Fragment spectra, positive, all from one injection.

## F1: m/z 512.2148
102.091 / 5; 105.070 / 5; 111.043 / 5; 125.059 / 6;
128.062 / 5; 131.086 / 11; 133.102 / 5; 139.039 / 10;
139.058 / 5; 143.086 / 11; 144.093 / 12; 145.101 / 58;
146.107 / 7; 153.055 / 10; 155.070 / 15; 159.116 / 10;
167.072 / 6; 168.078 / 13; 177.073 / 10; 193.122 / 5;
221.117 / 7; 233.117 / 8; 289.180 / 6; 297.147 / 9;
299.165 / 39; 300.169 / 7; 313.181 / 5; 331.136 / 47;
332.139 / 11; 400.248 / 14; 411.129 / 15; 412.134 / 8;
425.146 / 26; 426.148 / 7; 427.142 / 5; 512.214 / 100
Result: Small ions: 159.116 C12H15+, 145.101 C11H13+, 143.086 C11H11+, 133.102 C10H13+, 131.086 C10H11+, 105.070 C8H9+. Tentative formulas, best first: C24H34NO11+ (88% of fragment height). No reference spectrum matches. Retention 3.8 min.

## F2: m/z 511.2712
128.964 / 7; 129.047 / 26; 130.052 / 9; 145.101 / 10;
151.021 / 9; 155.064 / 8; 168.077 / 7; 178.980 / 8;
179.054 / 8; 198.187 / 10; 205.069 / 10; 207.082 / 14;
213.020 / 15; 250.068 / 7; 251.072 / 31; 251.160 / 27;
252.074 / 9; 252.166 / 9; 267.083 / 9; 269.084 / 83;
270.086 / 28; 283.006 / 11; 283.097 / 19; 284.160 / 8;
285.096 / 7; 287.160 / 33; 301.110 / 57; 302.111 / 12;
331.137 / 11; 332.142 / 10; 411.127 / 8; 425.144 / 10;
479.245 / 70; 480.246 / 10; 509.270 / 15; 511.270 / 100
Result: Precursor loses CH4O to 479.245. Small ions: 145.101 C11H13+. No confident formula. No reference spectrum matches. Retention 3.9 min.

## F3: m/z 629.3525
109.102 / 7; 111.047 / 2; 149.092 / 4 C5H13N2O3+; 150.119 / 3;
185.095 / 4 C13H13O+; 193.076 / 2 C13H9N2+; 196.094 / 2 C8H15NNaO3+; 197.114 / 4;
208.106 / 2 C8H15N3NaO2+; 211.112 / 3 C15H15O+; 223.106 / 4 C9H16N2NaO3+; 237.113 / 2;
243.100 / 2; 251.160 / 4 C10H23N2O5+; 274.188 / 5 C14H25N3NaO+; 295.166 / 4;
309.175 / 6 C11H25N4O6+; 329.188 / 5; 339.193 / 4; 341.226 / 2;
355.189 / 2; 359.213 / 4; 370.175 / 41; 371.178 / 7;
377.242 / 5; 386.168 / 5 C18H25N3NaO5+; 399.209 / 9 C17H32N2NaO7+; 401.202 / 3;
401.239 / 3; 402.220 / 3; 456.249 / 16; 457.249 / 5 C29H33N2O3+;
474.245 / 4 C24H37NNaO7+; 502.287 / 3; 627.296 / 4; 629.352 / 100 C31H50N4NaO8+ precursor
Result: Ion C31H50N4NaO8+, likely [M+Na]+ of C31H50N4O8; structure open. This ion alone may not settle the call. Retention 4.0 min.

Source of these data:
Organism or sample type: Cyanobacteria
Instrument: maXis
Title: Cyanobacteria Plate 32 33 34
Tags: cyanobacterial extracts
